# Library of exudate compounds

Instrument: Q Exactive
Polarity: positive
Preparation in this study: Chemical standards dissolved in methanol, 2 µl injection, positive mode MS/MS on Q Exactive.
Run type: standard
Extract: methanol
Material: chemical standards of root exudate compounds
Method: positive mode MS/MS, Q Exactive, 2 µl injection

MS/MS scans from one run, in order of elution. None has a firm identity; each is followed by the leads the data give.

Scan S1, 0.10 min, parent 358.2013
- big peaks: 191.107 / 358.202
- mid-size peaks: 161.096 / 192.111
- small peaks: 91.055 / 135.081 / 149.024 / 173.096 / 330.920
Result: Unassigned.

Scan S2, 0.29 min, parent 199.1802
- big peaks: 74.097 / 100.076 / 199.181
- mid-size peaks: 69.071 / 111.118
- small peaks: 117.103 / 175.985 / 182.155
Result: Fragments with one fitting formula: 111.118 C8H15+, 100.076 C5H10NO+, 74.097 C4H12N+, 69.071 C5H9+.

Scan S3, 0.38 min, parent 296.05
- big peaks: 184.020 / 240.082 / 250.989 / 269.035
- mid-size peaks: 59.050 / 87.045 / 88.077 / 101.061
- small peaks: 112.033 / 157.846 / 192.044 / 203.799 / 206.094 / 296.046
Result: Fragments with one fitting formula: 88.077 C4H10NO+.

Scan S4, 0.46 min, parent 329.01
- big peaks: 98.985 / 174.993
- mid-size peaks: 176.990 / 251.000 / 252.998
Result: Unassigned.

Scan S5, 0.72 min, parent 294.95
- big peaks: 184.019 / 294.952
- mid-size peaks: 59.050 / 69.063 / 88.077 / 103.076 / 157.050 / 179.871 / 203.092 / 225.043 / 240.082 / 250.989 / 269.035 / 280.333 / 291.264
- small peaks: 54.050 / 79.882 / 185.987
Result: Fragments with one fitting formula: 88.077 C4H10NO+.

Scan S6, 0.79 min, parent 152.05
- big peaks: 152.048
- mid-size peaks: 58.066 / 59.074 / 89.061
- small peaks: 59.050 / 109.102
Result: Fragments with one fitting formula: 89.061 C4H9O2+. Possible markers: 89.061 (polyethylene glycol unit).

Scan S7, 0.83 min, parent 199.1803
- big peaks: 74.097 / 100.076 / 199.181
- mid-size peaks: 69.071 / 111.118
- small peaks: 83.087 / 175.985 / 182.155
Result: Fragments with one fitting formula: 111.118 C8H15+, 100.076 C5H10NO+.

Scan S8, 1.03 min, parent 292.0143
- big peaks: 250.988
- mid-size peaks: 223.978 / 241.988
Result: Reads as inorganic or metal-containing ion.

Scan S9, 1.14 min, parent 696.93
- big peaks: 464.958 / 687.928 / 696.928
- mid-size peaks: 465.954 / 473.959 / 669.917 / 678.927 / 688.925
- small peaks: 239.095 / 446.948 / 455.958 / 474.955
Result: Reads as inorganic or metal-containing ion.

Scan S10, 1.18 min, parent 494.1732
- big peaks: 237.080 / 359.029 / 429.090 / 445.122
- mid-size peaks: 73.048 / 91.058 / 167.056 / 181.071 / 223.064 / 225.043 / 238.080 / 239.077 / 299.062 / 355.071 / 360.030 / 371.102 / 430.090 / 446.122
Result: Reads as siloxane background ion.

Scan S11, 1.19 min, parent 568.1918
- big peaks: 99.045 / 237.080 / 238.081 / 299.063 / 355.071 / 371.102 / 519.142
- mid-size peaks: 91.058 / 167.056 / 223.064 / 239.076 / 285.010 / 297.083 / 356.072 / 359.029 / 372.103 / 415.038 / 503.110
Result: Reads as siloxane background ion.

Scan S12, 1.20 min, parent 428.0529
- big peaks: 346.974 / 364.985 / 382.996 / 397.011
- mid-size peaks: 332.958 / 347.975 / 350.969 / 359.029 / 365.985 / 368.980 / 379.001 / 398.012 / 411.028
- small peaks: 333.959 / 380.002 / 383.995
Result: Unassigned.

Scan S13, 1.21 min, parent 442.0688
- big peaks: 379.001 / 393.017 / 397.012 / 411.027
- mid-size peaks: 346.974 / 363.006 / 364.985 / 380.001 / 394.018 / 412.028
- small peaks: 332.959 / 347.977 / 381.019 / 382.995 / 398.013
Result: No confident match or formula.

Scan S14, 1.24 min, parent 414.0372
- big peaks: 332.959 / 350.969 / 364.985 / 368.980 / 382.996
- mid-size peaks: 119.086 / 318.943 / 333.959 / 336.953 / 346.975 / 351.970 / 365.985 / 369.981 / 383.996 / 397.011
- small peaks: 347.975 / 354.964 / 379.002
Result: Reads as inorganic or metal-containing ion.

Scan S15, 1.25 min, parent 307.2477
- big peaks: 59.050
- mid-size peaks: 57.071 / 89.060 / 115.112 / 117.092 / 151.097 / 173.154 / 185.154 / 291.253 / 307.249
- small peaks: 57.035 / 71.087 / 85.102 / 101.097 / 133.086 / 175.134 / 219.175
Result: Fragments with one fitting formula: 173.154 C10H21O2+, 117.092 C6H13O2+, 115.112 C7H15O+, 89.060 C4H9O2+.

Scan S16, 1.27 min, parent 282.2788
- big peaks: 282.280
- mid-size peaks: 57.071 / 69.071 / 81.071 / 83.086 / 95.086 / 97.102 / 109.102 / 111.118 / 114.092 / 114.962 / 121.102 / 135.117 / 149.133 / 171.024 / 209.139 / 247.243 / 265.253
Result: Fragments with one fitting formula: 114.092 C6H12NO+, 111.118 C8H15+, 109.102 C8H13+, 97.102 C7H13+, 95.086 C7H11+, 83.086 C6H11+, 81.071 C6H9+.

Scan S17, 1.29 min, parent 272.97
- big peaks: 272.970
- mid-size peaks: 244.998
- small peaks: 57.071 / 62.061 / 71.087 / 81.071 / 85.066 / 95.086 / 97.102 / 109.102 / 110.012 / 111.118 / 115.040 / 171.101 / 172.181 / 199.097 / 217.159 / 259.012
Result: No confident match or formula.

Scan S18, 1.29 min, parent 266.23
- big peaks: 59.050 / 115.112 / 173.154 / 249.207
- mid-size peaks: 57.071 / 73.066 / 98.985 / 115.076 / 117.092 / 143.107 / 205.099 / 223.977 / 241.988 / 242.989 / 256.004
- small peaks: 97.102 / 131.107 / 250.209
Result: Not annotated.

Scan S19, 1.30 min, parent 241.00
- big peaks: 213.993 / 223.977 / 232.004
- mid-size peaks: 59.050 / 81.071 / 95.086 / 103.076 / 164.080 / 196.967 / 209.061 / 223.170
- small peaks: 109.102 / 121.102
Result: No annotation.

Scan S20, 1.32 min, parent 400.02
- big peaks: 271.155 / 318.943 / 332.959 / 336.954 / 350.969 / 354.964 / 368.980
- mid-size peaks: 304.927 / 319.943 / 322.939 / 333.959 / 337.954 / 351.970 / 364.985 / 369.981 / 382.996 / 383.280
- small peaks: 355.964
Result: Reads as inorganic or metal-containing ion.

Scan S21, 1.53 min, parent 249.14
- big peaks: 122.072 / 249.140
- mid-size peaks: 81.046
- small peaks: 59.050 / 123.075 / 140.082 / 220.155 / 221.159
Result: Unassigned.

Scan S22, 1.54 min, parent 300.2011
- big peaks: 89.061 / 133.086 / 283.176
- mid-size peaks: 177.113 / 284.179
- small peaks: 187.002 / 195.124 / 239.150
Result: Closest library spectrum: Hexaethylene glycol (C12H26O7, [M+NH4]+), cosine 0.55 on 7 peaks; too weak to name it. Fragments with one fitting formula: 89.061 C4H9O2+. Possible markers: 89.061 (polyethylene glycol unit).

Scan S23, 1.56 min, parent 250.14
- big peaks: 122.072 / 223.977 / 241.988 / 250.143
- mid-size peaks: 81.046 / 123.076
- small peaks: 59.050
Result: Fragments with one fitting formula: 81.046 C4H5N2+.

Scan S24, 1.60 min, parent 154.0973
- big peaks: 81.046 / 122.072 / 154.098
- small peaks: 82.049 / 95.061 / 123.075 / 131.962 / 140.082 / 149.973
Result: Fragments with one fitting formula: 140.082 C6H10N3O+, 122.072 C6H8N3+, 81.046 C4H5N2+.

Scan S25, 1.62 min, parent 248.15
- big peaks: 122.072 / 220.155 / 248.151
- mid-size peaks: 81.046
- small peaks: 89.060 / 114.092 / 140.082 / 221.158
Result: Fragments with one fitting formula: 122.072 C6H8N3+, 81.046 C4H5N2+.
